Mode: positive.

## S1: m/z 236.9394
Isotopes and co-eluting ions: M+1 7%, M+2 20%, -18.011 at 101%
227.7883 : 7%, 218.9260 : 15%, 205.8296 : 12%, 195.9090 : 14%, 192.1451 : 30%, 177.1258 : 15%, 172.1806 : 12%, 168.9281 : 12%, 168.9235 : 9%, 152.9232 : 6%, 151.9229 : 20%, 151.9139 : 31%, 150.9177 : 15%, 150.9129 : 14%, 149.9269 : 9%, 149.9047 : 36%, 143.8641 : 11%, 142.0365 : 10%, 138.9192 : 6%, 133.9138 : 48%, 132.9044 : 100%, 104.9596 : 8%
Likely inorganic or metal-containing ion. A better scan would help confirm this. RT = 25 s CE 15.

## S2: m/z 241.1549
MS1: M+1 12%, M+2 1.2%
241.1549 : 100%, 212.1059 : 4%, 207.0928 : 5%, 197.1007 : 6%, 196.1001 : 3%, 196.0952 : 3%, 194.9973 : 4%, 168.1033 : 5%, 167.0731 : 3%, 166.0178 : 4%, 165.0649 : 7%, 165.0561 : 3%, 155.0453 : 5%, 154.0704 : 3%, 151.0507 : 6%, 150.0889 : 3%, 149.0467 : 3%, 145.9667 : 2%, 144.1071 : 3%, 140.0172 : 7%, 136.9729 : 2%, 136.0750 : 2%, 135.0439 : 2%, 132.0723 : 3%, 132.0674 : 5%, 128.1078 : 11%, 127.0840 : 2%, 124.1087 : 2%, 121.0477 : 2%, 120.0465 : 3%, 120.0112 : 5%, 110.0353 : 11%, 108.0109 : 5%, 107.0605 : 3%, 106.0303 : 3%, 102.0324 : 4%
Ion formula C12H21N2O3+; adduct and structure open. A better scan would help confirm this. RT = 50 s CE 15.

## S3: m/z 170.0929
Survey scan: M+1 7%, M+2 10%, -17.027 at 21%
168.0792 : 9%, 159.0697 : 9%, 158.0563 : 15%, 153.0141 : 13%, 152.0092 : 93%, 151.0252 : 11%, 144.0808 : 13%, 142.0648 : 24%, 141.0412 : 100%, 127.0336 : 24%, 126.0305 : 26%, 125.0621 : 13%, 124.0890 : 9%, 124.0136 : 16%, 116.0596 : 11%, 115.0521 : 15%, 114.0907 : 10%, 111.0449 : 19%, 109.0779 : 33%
Best ion formula, uncertain: C7H12N3O2+. Much of the strong signal is not assigned to this ion. RT = 60 s CE 15.

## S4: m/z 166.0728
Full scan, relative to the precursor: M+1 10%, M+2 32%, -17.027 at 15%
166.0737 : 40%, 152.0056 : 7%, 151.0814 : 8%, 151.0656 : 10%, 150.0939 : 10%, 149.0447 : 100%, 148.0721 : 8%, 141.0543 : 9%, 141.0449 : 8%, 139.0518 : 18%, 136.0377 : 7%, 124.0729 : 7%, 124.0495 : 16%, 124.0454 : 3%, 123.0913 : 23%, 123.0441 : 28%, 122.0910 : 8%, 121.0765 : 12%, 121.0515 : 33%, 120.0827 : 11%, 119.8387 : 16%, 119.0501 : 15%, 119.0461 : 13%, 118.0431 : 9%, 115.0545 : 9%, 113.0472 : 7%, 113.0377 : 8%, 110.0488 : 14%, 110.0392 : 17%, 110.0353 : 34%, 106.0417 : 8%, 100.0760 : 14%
Best ion formula, uncertain: C6H8N5O+. RT = 66 s CE 15.
Peak assignments: 110.0353 = C4H4N3O+ (C2H4N2 lost) | 121.0515 = C5H5N4+ (CH3NO lost) | 124.0495 = C5H6N3O+ (CH2N2 lost) | 149.0447 = C6H5N4O+ (NH3 lost) | 166.0737 = precursor
Possible structures for C6H7N5O [M+H]+ (probability): 1-Methylguanine, Cn1c(N)nc2nc[nH]c2c1=O, p=0.10 | 6-(aminomethyl)-1,7-dihydropurin-2-one, NCc1[nH]c(=O)nc2nc[nH]c12, p=0.09 | not listed, p=0.81

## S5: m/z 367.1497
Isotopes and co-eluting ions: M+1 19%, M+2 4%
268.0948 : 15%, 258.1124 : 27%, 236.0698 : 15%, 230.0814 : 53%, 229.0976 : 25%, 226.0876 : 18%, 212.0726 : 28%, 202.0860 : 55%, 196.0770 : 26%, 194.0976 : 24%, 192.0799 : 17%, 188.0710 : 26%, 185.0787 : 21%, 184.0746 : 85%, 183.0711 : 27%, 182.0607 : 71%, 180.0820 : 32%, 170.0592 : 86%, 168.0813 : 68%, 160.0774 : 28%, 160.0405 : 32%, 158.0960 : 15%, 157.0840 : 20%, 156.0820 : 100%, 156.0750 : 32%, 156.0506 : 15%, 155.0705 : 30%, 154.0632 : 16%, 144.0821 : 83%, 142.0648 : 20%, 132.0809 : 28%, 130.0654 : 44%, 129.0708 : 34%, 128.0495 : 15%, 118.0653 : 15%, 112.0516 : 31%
Low-mass fragments fit 156.0820 C11H10N+, 144.0821 C10H10N+, 132.0809 C9H10N+, 130.0654 C9H8N+, 129.0708 C10H9+, 128.0495 C9H6N+, 118.0653 C8H8N+. RT = 70 s CE 15.

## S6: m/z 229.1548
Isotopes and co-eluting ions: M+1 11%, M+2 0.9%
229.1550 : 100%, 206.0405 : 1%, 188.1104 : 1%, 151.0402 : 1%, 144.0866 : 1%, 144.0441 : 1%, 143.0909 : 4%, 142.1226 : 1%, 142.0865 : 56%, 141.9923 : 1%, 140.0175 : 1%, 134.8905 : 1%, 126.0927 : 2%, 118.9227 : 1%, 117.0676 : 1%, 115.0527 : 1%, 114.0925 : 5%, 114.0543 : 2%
[M]+ of C11H21N2O3; best candidate, uncertain: Tmap, CC(C(=O)N1CCCC1C(=O)[O-])[N+](C)(C)C. RT = 78 s CE 15.
Peak assignments: 114.0925 = C6H12NO+ | 142.0865 = C7H12NO2+ (C4H9NO lost) | 229.1550 = precursor
Possible structures (probability): Tmap, CC(C(=O)N1CCCC1C(=O)[O-])[N+](C)(C)C as [M]+, p=0.66 | C[N+](C)(C)CCC(=O)N1CCCC1C(=O)O as [M]+ (in silico), p=0.03 | not listed, p=0.31

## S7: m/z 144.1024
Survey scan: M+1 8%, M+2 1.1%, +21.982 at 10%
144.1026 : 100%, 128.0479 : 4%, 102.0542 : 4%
Ion formula C7H14NO2+; adduct and structure open. A better scan would help confirm this. RT = 78 s CE 15.
Peak assignments: 102.0542 = C4H8NO2+ (C3H6 lost) | 144.1026 = precursor

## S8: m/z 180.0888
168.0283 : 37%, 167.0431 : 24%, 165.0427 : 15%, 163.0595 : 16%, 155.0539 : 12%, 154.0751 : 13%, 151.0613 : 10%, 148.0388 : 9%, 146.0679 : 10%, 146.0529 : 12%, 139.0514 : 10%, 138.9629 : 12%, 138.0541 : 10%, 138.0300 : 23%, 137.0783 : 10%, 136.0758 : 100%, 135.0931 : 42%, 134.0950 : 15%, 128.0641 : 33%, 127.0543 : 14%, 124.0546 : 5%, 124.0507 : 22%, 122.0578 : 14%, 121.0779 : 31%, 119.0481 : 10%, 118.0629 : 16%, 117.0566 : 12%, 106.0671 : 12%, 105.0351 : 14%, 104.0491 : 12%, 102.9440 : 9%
Best ion formula, uncertain: C7H10N5O+. A better scan would help confirm this. Much of the strong signal is not assigned to this ion. The spectrum may be mixed. RT = 79 s CE 15.

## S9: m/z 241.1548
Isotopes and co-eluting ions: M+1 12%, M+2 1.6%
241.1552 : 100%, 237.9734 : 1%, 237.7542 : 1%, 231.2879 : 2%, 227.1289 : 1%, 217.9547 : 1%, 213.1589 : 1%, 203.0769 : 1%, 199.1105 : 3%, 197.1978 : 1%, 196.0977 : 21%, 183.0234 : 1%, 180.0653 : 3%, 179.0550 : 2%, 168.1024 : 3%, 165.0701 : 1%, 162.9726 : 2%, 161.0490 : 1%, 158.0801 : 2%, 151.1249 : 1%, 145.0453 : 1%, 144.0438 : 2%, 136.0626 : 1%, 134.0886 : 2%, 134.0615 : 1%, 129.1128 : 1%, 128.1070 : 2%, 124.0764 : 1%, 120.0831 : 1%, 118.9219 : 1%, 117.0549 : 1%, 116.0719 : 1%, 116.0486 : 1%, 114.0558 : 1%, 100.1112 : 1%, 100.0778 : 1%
Ion formula C12H21N2O3+; adduct and structure open. A better scan would help confirm this. RT = 81 s CE 15.
Peak assignments: 114.0558 = C5H8NO2+ | 116.0486 = C8H6N+ | 116.0719 = C5H10NO2+ | 124.0764 = C7H10NO+ | 128.1070 = C7H14NO+ | 158.0801 = C7H12NO3+ (C5H9N lost) | 168.1024 = C9H14NO2+ (C3H7NO lost) | 196.0977 = C10H14NO3+ (C2H7N lost) | 213.1589 = C11H21N2O2+ (CO lost) | 241.1552 = precursor

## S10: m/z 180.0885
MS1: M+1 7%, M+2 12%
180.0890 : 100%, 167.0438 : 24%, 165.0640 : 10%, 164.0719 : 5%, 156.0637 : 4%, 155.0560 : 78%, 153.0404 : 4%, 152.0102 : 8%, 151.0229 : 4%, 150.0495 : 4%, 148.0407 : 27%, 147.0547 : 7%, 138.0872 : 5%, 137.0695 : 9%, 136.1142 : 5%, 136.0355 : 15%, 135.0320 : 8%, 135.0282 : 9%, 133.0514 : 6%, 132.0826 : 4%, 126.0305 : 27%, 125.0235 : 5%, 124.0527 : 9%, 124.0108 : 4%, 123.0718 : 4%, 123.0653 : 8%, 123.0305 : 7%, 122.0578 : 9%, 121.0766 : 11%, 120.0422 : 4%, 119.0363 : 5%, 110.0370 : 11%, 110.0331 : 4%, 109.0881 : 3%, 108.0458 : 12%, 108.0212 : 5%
Best ion formula, uncertain: C7H10N5O+. A better scan would help confirm this. Much of the strong signal is not assigned to this ion. RT = 95 s CE 15.

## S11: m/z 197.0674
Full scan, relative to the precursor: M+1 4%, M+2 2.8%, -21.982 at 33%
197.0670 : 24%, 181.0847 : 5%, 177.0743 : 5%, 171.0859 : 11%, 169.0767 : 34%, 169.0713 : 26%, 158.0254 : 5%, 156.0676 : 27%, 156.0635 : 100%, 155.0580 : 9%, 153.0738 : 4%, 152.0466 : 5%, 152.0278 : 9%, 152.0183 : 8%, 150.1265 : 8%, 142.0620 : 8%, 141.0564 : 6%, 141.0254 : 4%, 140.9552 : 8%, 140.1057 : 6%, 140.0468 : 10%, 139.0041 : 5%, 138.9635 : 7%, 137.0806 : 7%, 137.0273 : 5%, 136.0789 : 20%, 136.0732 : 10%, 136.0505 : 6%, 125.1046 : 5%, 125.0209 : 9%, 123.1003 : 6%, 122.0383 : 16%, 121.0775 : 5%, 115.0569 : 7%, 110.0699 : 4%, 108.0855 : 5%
Ion formula C7H9N4O3+; adduct and structure open. A better scan would help confirm this. RT = 100 s CE 15.
Peak assignments: 136.0505 = C6H6N3O+ (CH3NO2 lost) | 142.0620 = C5H8N3O2+ (C2HNO lost) | 152.0466 = C6H6N3O2+ (CH3NO lost) | 169.0713 = C6H9N4O2+ (CO lost) | 197.0670 = precursor
Possible structures for C7H8N4O3 [M+H]+ (probability): 1,9-dimethyluric acid, Cn1c(=O)[nH]c2c([nH]c(=O)n2C)c1=O, p=0.28 | 1,3-dimethyluric acid, Cn1c(=O)c2[nH]c(=O)[nH]c2n(C)c1=O, p=0.27 | 1,7-dimethyluric acid, Cn1c(=O)[nH]c2[nH]c(=O)n(C)c2c1=O, p=0.11 | not listed, p=0.34

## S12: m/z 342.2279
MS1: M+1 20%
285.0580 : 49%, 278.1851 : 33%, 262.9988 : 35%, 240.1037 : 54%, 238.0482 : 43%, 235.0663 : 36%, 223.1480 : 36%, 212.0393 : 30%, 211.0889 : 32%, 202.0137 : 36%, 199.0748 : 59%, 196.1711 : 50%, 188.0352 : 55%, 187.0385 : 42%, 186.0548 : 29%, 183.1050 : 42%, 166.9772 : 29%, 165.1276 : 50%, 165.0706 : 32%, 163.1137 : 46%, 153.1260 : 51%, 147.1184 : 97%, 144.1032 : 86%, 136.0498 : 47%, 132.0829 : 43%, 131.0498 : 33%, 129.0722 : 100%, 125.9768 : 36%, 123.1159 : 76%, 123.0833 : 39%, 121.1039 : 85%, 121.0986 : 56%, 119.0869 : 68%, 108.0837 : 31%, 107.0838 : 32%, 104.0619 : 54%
Ion formula C18H32NO5+; adduct and structure open. A better scan would help confirm this. RT = 221 s CE 15.

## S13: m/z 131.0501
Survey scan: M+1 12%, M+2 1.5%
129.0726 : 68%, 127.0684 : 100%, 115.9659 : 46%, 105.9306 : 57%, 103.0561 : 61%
Ion formula C9H7O+; adduct and structure open. A better scan would help confirm this. Much of the strong signal is not assigned to this ion. RT = 246 s CE 15.

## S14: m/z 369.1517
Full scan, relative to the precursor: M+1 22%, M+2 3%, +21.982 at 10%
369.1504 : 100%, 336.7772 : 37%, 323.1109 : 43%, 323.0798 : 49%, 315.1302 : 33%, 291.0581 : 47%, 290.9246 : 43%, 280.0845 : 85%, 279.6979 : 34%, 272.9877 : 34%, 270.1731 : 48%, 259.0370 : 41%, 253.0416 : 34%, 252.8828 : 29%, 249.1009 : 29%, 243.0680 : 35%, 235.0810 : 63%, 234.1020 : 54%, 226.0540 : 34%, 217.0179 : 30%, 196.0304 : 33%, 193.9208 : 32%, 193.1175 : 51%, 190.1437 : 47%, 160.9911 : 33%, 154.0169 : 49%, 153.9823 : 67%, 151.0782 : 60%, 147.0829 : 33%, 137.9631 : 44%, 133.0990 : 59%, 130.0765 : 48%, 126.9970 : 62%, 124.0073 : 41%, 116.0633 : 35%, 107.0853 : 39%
Best ion formula, uncertain: C16H26NaO8+. A better scan would help confirm this. Much of the strong signal is not assigned to this ion. RT = 253 s CE 15.

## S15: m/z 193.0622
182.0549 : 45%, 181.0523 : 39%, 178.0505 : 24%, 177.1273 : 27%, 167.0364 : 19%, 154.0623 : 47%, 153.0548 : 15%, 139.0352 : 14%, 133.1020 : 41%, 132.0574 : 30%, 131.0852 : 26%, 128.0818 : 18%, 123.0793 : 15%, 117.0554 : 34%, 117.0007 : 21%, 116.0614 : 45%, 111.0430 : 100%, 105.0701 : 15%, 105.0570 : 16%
Low-mass fragments fit 105.0701 C8H9+. The spectrum may be mixed. RT = 268 s CE 15.

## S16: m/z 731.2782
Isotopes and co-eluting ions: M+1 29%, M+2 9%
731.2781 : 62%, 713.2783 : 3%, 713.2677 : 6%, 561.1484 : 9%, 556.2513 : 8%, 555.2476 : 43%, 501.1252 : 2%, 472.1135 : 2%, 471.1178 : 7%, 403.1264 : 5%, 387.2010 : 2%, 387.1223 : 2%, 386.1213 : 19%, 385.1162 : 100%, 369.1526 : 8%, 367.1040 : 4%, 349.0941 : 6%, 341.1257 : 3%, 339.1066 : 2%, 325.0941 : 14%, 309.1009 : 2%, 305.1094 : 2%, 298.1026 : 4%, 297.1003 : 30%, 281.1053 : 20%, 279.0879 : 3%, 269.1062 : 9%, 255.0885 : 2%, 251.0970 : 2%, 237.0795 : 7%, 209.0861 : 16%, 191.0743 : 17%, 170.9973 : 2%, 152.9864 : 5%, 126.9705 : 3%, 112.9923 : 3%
Precursor loses C6H8O6 to 555.2476. RT = 278 s CE 15.

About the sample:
Mass spectrometer: Waters SYNAPT G2-S
